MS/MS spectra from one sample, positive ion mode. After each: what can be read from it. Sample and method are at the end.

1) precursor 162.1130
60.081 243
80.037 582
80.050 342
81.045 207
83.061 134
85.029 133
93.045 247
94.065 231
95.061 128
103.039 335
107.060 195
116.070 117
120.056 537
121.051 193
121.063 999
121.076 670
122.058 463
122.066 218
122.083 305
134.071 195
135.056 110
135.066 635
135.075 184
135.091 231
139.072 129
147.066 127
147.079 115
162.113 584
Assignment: Ion formula C7H16NO3+; adduct and structure open. This scan alone may not settle the call. RT 722 s.

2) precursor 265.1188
56.050 145 C3H6N+
59.061 462 C2H7N2+
69.045 168 C3H5N2+ (loss of C10H12O4)
70.066 149 C4H8N+ (loss of C9H9NO4)
83.061 134 C4H7N2+ (loss of C9H10O4)
84.056 153
85.077 433 C4H9N2+ (loss of C9H8O4)
95.061 142 C5H7N2+ (loss of C8H10O4)
97.076 277 C5H9N2+ (loss of C8H8O4)
98.072 139
109.076 278 C6H9N2+ (loss of C7H8O4)
110.072 999
111.092 277 C6H11N2+ (loss of C7H6O4)
112.087 387
122.071 155
124.087 189
127.098 217
134.071 145
136.087 315
137.082 201
138.103 225
149.081 158 C6H13O4+ (loss of C7H4N2)
151.098 195
163.098 154
224.093 282 C11H14NO4+ (loss of C2H3N)
225.101 214 C11H15NO4+•
238.109 209 C12H16NO4+ (loss of HCN)
265.120 894 precursor
Assignment: Tentative composition C13H17N2O4+. This scan alone may not settle the call. RT 723 s.

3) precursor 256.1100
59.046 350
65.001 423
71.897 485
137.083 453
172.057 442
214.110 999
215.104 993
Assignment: Reads as inorganic or metal-containing ion. This scan alone may not settle the call. RT 723 s.

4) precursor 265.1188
59.061 219 C2H7N2+
68.050 131 C4H6N+ (loss of C9H11NO4)
69.045 114 C3H5N2+ (loss of C10H12O4)
70.066 88 C4H8N+ (loss of C9H9NO4)
83.061 99 C4H7N2+ (loss of C9H10O4)
84.056 118
85.076 206 C4H9N2+ (loss of C9H8O4)
95.061 124 C5H7N2+ (loss of C8H10O4)
97.076 107 C5H9N2+ (loss of C8H8O4)
109.076 181 C6H9N2+ (loss of C7H8O4)
110.072 599
111.092 111 C6H11N2+ (loss of C7H6O4)
112.087 173
122.072 107 C8H10O+•
124.087 90
125.082 86
134.071 125
135.066 107 C5H11O4+ (loss of C8H6N2)
136.087 137
137.082 92 C5H13O4+ (loss of C8H4N2)
149.082 133 C6H13O4+ (loss of C7H4N2)
151.098 121
158.071 84
175.098 83
224.093 194 C11H14NO4+ (loss of C2H3N)
225.102 115
238.109 128 C12H16NO4+ (loss of HCN)
265.119 999 precursor
Assignment: Tentative composition C13H17N2O4+. This scan alone may not settle the call. RT 723 s.

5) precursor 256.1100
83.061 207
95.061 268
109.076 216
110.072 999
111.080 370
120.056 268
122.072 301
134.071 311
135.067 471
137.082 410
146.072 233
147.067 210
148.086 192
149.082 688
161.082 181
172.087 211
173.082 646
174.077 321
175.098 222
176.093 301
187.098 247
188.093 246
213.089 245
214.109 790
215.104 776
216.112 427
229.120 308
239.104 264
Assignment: Reads as inorganic or metal-containing ion. This scan alone may not settle the call. RT 723 s.

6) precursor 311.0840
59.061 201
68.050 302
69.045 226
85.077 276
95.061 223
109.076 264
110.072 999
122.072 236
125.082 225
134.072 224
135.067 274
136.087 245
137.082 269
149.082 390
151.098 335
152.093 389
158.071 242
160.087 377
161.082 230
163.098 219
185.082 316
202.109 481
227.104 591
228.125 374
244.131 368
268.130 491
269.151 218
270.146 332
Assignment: Fragments with one fitting formula: 158.071 C9H8N3+, 109.076 C6H9N2+, 95.061 C5H7N2+, 85.077 C4H9N2+, 69.045 C3H5N2+, 68.050 C4H6N+, 59.061 C2H7N2+. No formula scored well. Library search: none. RT 724 s.

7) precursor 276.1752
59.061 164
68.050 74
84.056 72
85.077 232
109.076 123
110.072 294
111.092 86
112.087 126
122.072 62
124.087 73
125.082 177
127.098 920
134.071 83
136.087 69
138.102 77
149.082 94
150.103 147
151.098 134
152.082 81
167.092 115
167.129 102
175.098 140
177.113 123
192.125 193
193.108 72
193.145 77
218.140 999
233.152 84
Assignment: Fragments with one fitting formula: 111.092 C6H11N2+, 85.077 C4H9N2+, 68.050 C4H6N+, 59.061 C2H7N2+. No formula scored well. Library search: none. RT 724 s.

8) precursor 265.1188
55.055 94 C4H7+
59.061 217 C2H7N2+
60.056 76
67.055 105 C5H7+ (loss of C8H10N2O4)
67.058 70
68.050 89 C4H6N+ (loss of C9H11NO4)
69.046 84 C3H5N2+ (loss of C10H12O4)
70.066 96 C4H8N+ (loss of C9H9NO4)
81.071 117 C6H9+ (loss of C7H8N2O4)
85.077 284 C4H9N2+ (loss of C9H8O4)
93.070 114 C7H9+ (loss of C6H8N2O4)
95.061 87 C5H7N2+ (loss of C8H10O4)
99.045 121 C5H7O2+ (loss of C8H10N2O2)
107.086 119 C8H11+ (loss of C5H6N2O4)
109.076 125 C6H9N2+ (loss of C7H8O4)
110.072 477
112.087 138
122.072 120 C8H10O+•
128.954 175
134.072 91 C9H10O+•
138.102 75
148.087 89
149.082 100 C6H13O4+ (loss of C7H4N2)
173.060 75 C11H9O2+ (loss of C2H8N2O2)
181.108 78
205.122 110
238.111 98
265.118 999 precursor
Assignment: Tentative composition C13H17N2O4+. This scan alone may not settle the call. RT 725 s.

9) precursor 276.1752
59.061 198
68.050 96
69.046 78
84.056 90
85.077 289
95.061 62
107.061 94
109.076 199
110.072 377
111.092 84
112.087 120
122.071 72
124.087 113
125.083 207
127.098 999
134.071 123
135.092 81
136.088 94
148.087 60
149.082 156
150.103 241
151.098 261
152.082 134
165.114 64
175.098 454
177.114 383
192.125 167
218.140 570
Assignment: Fragments with one fitting formula: 111.092 C6H11N2+, 85.077 C4H9N2+, 69.046 C3H5N2+, 68.050 C4H6N+, 59.061 C2H7N2+. No formula scored well. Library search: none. RT 725 s.

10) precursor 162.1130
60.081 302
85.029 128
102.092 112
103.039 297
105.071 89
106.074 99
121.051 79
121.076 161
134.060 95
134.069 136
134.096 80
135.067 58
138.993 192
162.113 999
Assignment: Ion formula C7H16NO3+; adduct and structure open. RT 726 s.

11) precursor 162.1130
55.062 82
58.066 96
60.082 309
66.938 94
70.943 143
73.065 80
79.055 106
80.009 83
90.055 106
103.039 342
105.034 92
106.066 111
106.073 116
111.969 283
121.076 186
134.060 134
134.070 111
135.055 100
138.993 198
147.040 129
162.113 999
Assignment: Ion formula C7H16NO3+; adduct and structure open. RT 727 s.

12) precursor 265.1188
55.055 351 C4H7+
57.071 554 C4H9+
67.055 676 C5H7+ (loss of C8H10N2O4)
69.071 418 C5H9+ (loss of C8H8N2O4)
79.055 484 C6H7+ (loss of C7H10N2O4)
81.070 999 C6H9+ (loss of C7H8N2O4)
83.050 292 C5H7O+ (loss of C8H10N2O3)
85.065 318 C5H9O+ (loss of C8H8N2O3)
91.054 308 C7H7+ (loss of C6H10N2O4)
93.070 762 C7H9+ (loss of C6H8N2O4)
95.086 522 C7H11+ (loss of C6H6N2O4)
99.044 654 C5H7O2+ (loss of C8H10N2O2)
107.086 605 C8H11+ (loss of C5H6N2O4)
109.065 336 C7H9O+ (loss of C6H8N2O3)
111.044 325 C6H7O2+ (loss of C7H10N2O2)
119.086 411 C9H11+ (loss of C4H6N2O4)
121.101 612 C9H13+ (loss of C4H4N2O4)
123.081 302 C8H11O+ (loss of C5H6N2O3)
131.086 365 C10H11+ (loss of C3H6N2O4)
135.081 383 C9H11O+ (loss of C4H6N2O3)
145.101 445 C11H13+ (loss of C2H4N2O4)
147.080 318 C10H11O+ (loss of C3H6N2O3)
149.096 323 C10H13O+ (loss of C3H4N2O3)
161.096 351 C11H13O+ (loss of C2H4N2O3)
201.128 336
205.123 364
229.122 338
247.133 643
Assignment: Tentative composition C13H17N2O4+. This scan alone may not settle the call. RT 731 s.
Ranked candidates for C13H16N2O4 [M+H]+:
  Phenylacetylglutamine, NC(=O)CCC(NC(=O)Cc1ccccc1)C(=O)O, p=0.17
  other, p=0.83

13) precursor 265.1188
55.055 474 C4H7+
67.055 438 C5H7+ (loss of C8H10N2O4)
79.055 400 C6H7+ (loss of C7H10N2O4)
81.071 900 C6H9+ (loss of C7H8N2O4)
84.960 431
91.055 593 C7H7+ (loss of C6H10N2O4)
93.070 844 C7H9+ (loss of C6H8N2O4)
95.050 606 C6H7O+ (loss of C7H10N2O3)
95.086 814 C7H11+ (loss of C6H6N2O4)
99.044 999 C5H7O2+ (loss of C8H10N2O2)
105.070 469 C8H9+ (loss of C5H8N2O4)
107.049 341 C7H7O+ (loss of C6H10N2O3)
107.086 689 C8H11+ (loss of C5H6N2O4)
109.065 649 C7H9O+ (loss of C6H8N2O3)
109.102 363 C8H13+ (loss of C5H4N2O4)
119.086 661 C9H11+ (loss of C4H6N2O4)
123.081 408 C8H11O+ (loss of C5H6N2O3)
133.102 377 C10H13+ (loss of C3H4N2O4)
135.080 453 C9H11O+ (loss of C4H6N2O3)
135.117 449 C10H15+ (loss of C3H2N2O4)
145.101 319 C11H13+ (loss of C2H4N2O4)
147.081 328 C10H11O+ (loss of C3H6N2O3)
149.096 448 C10H13O+ (loss of C3H4N2O3)
159.117 418 C12H15+ (loss of CH2N2O4)
161.097 554 C11H13O+ (loss of C2H4N2O3)
205.123 581
247.133 648
247.171 331
Assignment: Tentative composition C13H17N2O4+. This scan alone may not settle the call. RT 731 s.
Ranked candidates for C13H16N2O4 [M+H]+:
  Phenylacetylglutamine, NC(=O)CCC(NC(=O)Cc1ccccc1)C(=O)O, p=0.17
  other, p=0.83

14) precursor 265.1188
55.055 328 C4H7+
57.071 321 C4H9+
67.055 332 C5H7+ (loss of C8H10N2O4)
69.034 398 C4H5O+ (loss of C9H12N2O3)
69.071 567 C5H9+ (loss of C8H8N2O4)
79.055 315 C6H7+ (loss of C7H10N2O4)
81.071 590 C6H9+ (loss of C7H8N2O4)
85.065 458 C5H9O+ (loss of C8H8N2O3)
91.055 315 C7H7+ (loss of C6H10N2O4)
93.070 999 C7H9+ (loss of C6H8N2O4)
95.049 367 C6H7O+ (loss of C7H10N2O3)
95.086 561 C7H11+ (loss of C6H6N2O4)
97.065 377 C6H9O+ (loss of C7H8N2O3)
99.045 696 C5H7O2+ (loss of C8H10N2O2)
105.070 499 C8H9+ (loss of C5H8N2O4)
107.086 397 C8H11+ (loss of C5H6N2O4)
109.065 463 C7H9O+ (loss of C6H8N2O3)
109.101 309 C8H13+ (loss of C5H4N2O4)
121.101 327 C9H13+ (loss of C4H4N2O4)
123.081 386 C8H11O+ (loss of C5H6N2O3)
133.101 354 C10H13+ (loss of C3H4N2O4)
135.081 418 C9H11O+ (loss of C4H6N2O3)
137.060 384 C8H9O2+ (loss of C5H8N2O2)
149.096 335 C10H13O+ (loss of C3H4N2O3)
189.091 535 C12H13O2+ (loss of CH4N2O2)
205.123 424
247.133 630
247.169 310
Assignment: Tentative composition C13H17N2O4+. This scan alone may not settle the call. RT 732 s.
Ranked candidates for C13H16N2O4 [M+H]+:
  Phenylacetylglutamine, NC(=O)CCC(NC(=O)Cc1ccccc1)C(=O)O, p=0.17
  other, p=0.83

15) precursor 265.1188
57.071 366 C4H9+
67.055 428 C5H7+ (loss of C8H10N2O4)
71.050 357 C4H7O+ (loss of C9H10N2O3)
81.071 858 C6H9+ (loss of C7H8N2O4)
83.050 329 C5H7O+ (loss of C8H10N2O3)
85.065 484 C5H9O+ (loss of C8H8N2O3)
91.055 360 C7H7+ (loss of C6H10N2O4)
93.071 878 C7H9+ (loss of C6H8N2O4)
95.050 578 C6H7O+ (loss of C7H10N2O3)
95.086 627 C7H11+ (loss of C6H6N2O4)
97.065 365 C6H9O+ (loss of C7H8N2O3)
99.045 801 C5H7O2+ (loss of C8H10N2O2)
105.070 752 C8H9+ (loss of C5H8N2O4)
107.086 480 C8H11+ (loss of C5H6N2O4)
109.065 457 C7H9O+ (loss of C6H8N2O3)
119.085 541 C9H11+ (loss of C4H6N2O4)
121.101 472 C9H13+ (loss of C4H4N2O4)
123.081 312 C8H11O+ (loss of C5H6N2O3)
131.086 352 C10H11+ (loss of C3H6N2O4)
135.117 337 C10H15+ (loss of C3H2N2O4)
145.101 332 C11H13+ (loss of C2H4N2O4)
147.081 429 C10H11O+ (loss of C3H6N2O3)
165.091 322 C10H13O2+ (loss of C3H4N2O2)
205.122 722
207.101 337 C12H15O3+ (loss of CH2N2O)
219.137 311
247.132 999
247.169 420
Assignment: Tentative composition C13H17N2O4+. This scan alone may not settle the call. RT 733 s.
Ranked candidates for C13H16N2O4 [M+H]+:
  Phenylacetylglutamine, NC(=O)CCC(NC(=O)Cc1ccccc1)C(=O)O, p=0.17
  other, p=0.83

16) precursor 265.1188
55.055 389 C4H7+
67.055 632 C5H7+ (loss of C8H10N2O4)
69.071 371 C5H9+ (loss of C8H8N2O4)
71.050 446 C4H7O+ (loss of C9H10N2O3)
79.055 401 C6H7+ (loss of C7H10N2O4)
81.071 891 C6H9+ (loss of C7H8N2O4)
83.050 376 C5H7O+ (loss of C8H10N2O3)
85.065 405 C5H9O+ (loss of C8H8N2O3)
91.055 362 C7H7+ (loss of C6H10N2O4)
93.070 999 C7H9+ (loss of C6H8N2O4)
95.050 406 C6H7O+ (loss of C7H10N2O3)
95.086 634 C7H11+ (loss of C6H6N2O4)
99.045 730 C5H7O2+ (loss of C8H10N2O2)
105.070 508 C8H9+ (loss of C5H8N2O4)
107.086 324 C8H11+ (loss of C5H6N2O4)
109.065 520 C7H9O+ (loss of C6H8N2O3)
109.101 291 C8H13+ (loss of C5H4N2O4)
119.086 583 C9H11+ (loss of C4H6N2O4)
121.065 350 C8H9O+ (loss of C5H8N2O3)
123.081 528 C8H11O+ (loss of C5H6N2O3)
131.086 555 C10H11+ (loss of C3H6N2O4)
135.080 570 C9H11O+ (loss of C4H6N2O3)
145.101 373 C11H13+ (loss of C2H4N2O4)
147.081 435 C10H11O+ (loss of C3H6N2O3)
161.096 319 C11H13O+ (loss of C2H4N2O3)
205.123 486
247.133 787
247.169 332
Assignment: Tentative composition C13H17N2O4+. This scan alone may not settle the call. RT 736 s.
Ranked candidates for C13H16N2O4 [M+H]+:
  Phenylacetylglutamine, NC(=O)CCC(NC(=O)Cc1ccccc1)C(=O)O, p=0.17
  other, p=0.83

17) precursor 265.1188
57.071 373 C4H9+
71.050 511 C4H7O+ (loss of C9H10N2O3)
79.055 341 C6H7+ (loss of C7H10N2O4)
81.070 708 C6H9+ (loss of C7H8N2O4)
85.065 358 C5H9O+ (loss of C8H8N2O3)
91.055 402 C7H7+ (loss of C6H10N2O4)
93.070 999 C7H9+ (loss of C6H8N2O4)
95.050 308 C6H7O+ (loss of C7H10N2O3)
95.086 479 C7H11+ (loss of C6H6N2O4)
97.065 430 C6H9O+ (loss of C7H8N2O3)
99.044 654 C5H7O2+ (loss of C8H10N2O2)
105.070 561 C8H9+ (loss of C5H8N2O4)
107.086 610 C8H11+ (loss of C5H6N2O4)
109.065 471 C7H9O+ (loss of C6H8N2O3)
109.101 380 C8H13+ (loss of C5H4N2O4)
119.085 444 C9H11+ (loss of C4H6N2O4)
121.065 427 C8H9O+ (loss of C5H8N2O3)
121.101 476 C9H13+ (loss of C4H4N2O4)
123.081 395 C8H11O+ (loss of C5H6N2O3)
135.081 412 C9H11O+ (loss of C4H6N2O3)
145.101 472 C11H13+ (loss of C2H4N2O4)
159.116 380 C12H15+ (loss of CH2N2O4)
161.096 332 C11H13O+ (loss of C2H4N2O3)
187.112 356
205.122 478
207.101 393 C12H15O3+ (loss of CH2N2O)
247.134 813
247.169 377
Assignment: Tentative composition C13H17N2O4+. This scan alone may not settle the call. RT 736 s.
Ranked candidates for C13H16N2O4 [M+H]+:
  Phenylacetylglutamine, NC(=O)CCC(NC(=O)Cc1ccccc1)C(=O)O, p=0.17
  other, p=0.83

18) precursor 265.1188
55.055 316 C4H7+
57.071 308 C4H9+
67.055 511 C5H7+ (loss of C8H10N2O4)
71.050 516 C4H7O+ (loss of C9H10N2O3)
79.055 550 C6H7+ (loss of C7H10N2O4)
81.070 729 C6H9+ (loss of C7H8N2O4)
83.050 370 C5H7O+ (loss of C8H10N2O3)
91.055 303 C7H7+ (loss of C6H10N2O4)
93.070 849 C7H9+ (loss of C6H8N2O4)
95.049 528 C6H7O+ (loss of C7H10N2O3)
95.086 592 C7H11+ (loss of C6H6N2O4)
99.045 745 C5H7O2+ (loss of C8H10N2O2)
105.070 365 C8H9+ (loss of C5H8N2O4)
107.086 310 C8H11+ (loss of C5H6N2O4)
109.065 430 C7H9O+ (loss of C6H8N2O3)
109.101 344 C8H13+ (loss of C5H4N2O4)
121.065 366 C8H9O+ (loss of C5H8N2O3)
121.101 477 C9H13+ (loss of C4H4N2O4)
123.080 306 C8H11O+ (loss of C5H6N2O3)
135.081 450 C9H11O+ (loss of C4H6N2O3)
145.101 451 C11H13+ (loss of C2H4N2O4)
147.081 419 C10H11O+ (loss of C3H6N2O3)
149.096 341 C10H13O+ (loss of C3H4N2O3)
151.112 310 C10H15O+ (loss of C3H2N2O3)
161.096 437 C11H13O+ (loss of C2H4N2O3)
205.123 516
207.101 310 C12H15O3+ (loss of CH2N2O)
247.133 999
Assignment: Tentative composition C13H17N2O4+. This scan alone may not settle the call. RT 737 s.
Ranked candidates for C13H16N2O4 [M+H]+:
  Phenylacetylglutamine, NC(=O)CCC(NC(=O)Cc1ccccc1)C(=O)O, p=0.17
  other, p=0.83

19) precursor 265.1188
67.055 633 C5H7+ (loss of C8H10N2O4)
71.050 529 C4H7O+ (loss of C9H10N2O3)
79.055 482 C6H7+ (loss of C7H10N2O4)
81.070 876 C6H9+ (loss of C7H8N2O4)
85.065 468 C5H9O+ (loss of C8H8N2O3)
91.055 899 C7H7+ (loss of C6H10N2O4)
93.070 965 C7H9+ (loss of C6H8N2O4)
95.050 620 C6H7O+ (loss of C7H10N2O3)
95.086 805 C7H11+ (loss of C6H6N2O4)
97.065 404 C6H9O+ (loss of C7H8N2O3)
99.044 999 C5H7O2+ (loss of C8H10N2O2)
105.070 500 C8H9+ (loss of C5H8N2O4)
107.086 481 C8H11+ (loss of C5H6N2O4)
109.065 504 C7H9O+ (loss of C6H8N2O3)
109.102 563 C8H13+ (loss of C5H4N2O4)
119.085 591 C9H11+ (loss of C4H6N2O4)
121.065 467 C8H9O+ (loss of C5H8N2O3)
121.101 753 C9H13+ (loss of C4H4N2O4)
145.101 490 C11H13+ (loss of C2H4N2O4)
147.080 417 C10H11O+ (loss of C3H6N2O3)
149.096 429 C10H13O+ (loss of C3H4N2O3)
159.117 472 C12H15+ (loss of CH2N2O4)
161.096 461 C11H13O+ (loss of C2H4N2O3)
187.111 641
205.122 566
207.101 460 C12H15O3+ (loss of CH2N2O)
247.132 683
247.169 653
Assignment: Tentative composition C13H17N2O4+. This scan alone may not settle the call. RT 738 s.
Ranked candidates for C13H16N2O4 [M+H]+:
  Phenylacetylglutamine, NC(=O)CCC(NC(=O)Cc1ccccc1)C(=O)O, p=0.17
  other, p=0.83

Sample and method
Source given for the study: chemicals
Instrument: Q Exactive Plus
Preparation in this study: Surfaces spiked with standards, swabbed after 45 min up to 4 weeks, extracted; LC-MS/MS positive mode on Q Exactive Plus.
Time: 10080 min
Dose: 0.0005 uM
Material: cyclobenzaprine
Setting: Metal surface
Title: Swabbing Project Massive Documents data
